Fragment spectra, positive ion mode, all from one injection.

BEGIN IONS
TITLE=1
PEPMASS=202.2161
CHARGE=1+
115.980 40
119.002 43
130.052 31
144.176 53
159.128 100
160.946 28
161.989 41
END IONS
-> Best ion formula, uncertain: C12H28NO+. Some main peaks are unassigned, so the spectrum may be mixed. Eluted at 85.7 min.

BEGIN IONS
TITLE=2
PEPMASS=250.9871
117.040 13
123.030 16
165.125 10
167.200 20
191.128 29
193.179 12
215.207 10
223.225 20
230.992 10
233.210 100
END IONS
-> Likely inorganic or metal-containing ion. This scan alone may not settle the call. Eluted at 85.7 min.

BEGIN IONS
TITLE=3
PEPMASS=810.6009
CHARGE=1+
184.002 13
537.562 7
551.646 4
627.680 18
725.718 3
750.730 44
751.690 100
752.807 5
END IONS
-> Best ion formula, uncertain: C46H85NO8P+. Some main peaks are unassigned, so the spectrum may be mixed. Eluted at 85.7 min.

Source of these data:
Species: Papio anubis
Mass spectrometer: LTQ Orbitrap Velos (Thermo Scientific)
Preparation in this study: Lipid extraction from fetal left ventricle tissue; nanoACQUITY UPLC HSS T3 reverse-phase column, positive ESI, LTQ Orbitrap Velos, m/z 200-2000.
Sample metadata: material: fetal cardiac tissue
Data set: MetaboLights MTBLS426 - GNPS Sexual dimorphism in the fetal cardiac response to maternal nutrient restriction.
